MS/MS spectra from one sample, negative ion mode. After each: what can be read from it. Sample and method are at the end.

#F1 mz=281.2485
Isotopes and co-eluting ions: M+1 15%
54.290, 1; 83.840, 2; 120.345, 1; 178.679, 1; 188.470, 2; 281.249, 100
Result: Best ion formula, uncertain: C18H33O2-. This scan alone may not settle the call. tR 2.2 min. CE 30.

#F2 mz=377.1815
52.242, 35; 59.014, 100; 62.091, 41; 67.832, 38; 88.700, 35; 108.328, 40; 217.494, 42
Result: Best ion formula, uncertain: C17H29O9-. This scan alone may not settle the call. Much of the strong signal is not assigned to this ion. The spectrum may be mixed. tR 2.2 min. CE 30.

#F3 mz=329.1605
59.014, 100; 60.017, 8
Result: Best ion formula, uncertain: C16H25O7-. Another ion of the same compound would help confirm this. Confidence 0.84. The spectrum may be mixed. tR 2.2 min. CE 30.

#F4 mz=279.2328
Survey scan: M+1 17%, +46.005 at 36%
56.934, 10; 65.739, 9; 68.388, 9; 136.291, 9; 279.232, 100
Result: Best ion formula, uncertain: C18H31O2-. Another ion of the same compound would help confirm this. tR 2.2 min. CE 30.

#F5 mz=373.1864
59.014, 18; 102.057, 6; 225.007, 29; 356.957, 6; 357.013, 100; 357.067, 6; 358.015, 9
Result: Best ion formula, uncertain: C18H29O8-. This scan alone may not settle the call. Much of the strong signal is not assigned to this ion. The spectrum may be mixed. tR 2.2 min. CE 30.

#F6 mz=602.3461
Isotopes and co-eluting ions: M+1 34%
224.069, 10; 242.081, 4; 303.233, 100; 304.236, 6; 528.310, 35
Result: Probably LPC 20:4, C28H50NO7P, as [M+CH3COO]-. Confidence 0.82. tR 2.2 min. CE 30.

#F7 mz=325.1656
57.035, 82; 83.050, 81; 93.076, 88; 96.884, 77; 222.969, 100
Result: Best ion formula, uncertain: C17H25O6-. Another ion of the same compound would help confirm this. The spectrum may be mixed. tR 2.1 min. CE 30.

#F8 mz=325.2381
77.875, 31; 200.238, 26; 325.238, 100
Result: Ion formula C19H33O4-; adduct and structure open. This scan alone may not settle the call. The spectrum may be mixed. tR 2.2 min. CE 30.

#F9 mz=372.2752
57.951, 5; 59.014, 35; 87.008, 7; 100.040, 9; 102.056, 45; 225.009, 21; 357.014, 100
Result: Best ion formula, uncertain: C20H38NO5-. This scan alone may not settle the call. Much of the strong signal is not assigned to this ion. The spectrum may be mixed. tR 2.2 min. CE 30.

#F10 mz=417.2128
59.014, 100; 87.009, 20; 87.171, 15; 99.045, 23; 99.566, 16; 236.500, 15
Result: Fragment formulas: 99.045 C5H7O2-, 59.014 C2H3O2-. Ion formula C20H33O9-; adduct and structure open. Confidence 0.92. The spectrum may be mixed. tR 2.2 min. CE 30.

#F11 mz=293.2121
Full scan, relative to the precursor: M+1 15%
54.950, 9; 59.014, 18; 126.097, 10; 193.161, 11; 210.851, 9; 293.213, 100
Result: Best ion formula, uncertain: C18H29O3-. Confidence 0.85. tR 2.2 min. CE 30.

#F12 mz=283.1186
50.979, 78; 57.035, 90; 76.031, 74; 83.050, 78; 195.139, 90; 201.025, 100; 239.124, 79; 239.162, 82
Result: Ion formula C14H19O6-; adduct and structure open. This scan alone may not settle the call. The spectrum may be mixed. tR 2.2 min. CE 30.

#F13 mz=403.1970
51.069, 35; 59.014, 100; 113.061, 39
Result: Best ion formula, uncertain: C19H31O9-. Confidence 0.69. The spectrum may be mixed. tR 2.2 min. CE 30.

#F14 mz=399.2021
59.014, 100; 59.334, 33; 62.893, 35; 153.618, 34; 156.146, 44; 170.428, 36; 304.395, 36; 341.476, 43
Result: Best ion formula, uncertain: C20H31O8-. Much of the strong signal is not assigned to this ion. The spectrum may be mixed. tR 2.2 min. CE 30.

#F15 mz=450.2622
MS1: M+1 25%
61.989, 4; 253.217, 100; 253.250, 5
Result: Tentatively the lipid LPE 16:1 (C21H42NO7P, [M-H]-). Confidence 0.65. tR 2.2 min. CE 30.

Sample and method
Sample origin: Caenorhabditis elegans
Acquired on: Thermo Orbitrap ID-X Tribrid
This injection: time: day 1 adult; genotype: wild type; material: whole worms (day 1 adults); medium: NGM plates with OP50, 51 mM NaCl; method: negative mode lipidomics, C18; chromatography: Reversed phase; Thermo Accucore Vanquish C18+ UHPLC (100 x 2.1mm, 1.5um)
Dataset: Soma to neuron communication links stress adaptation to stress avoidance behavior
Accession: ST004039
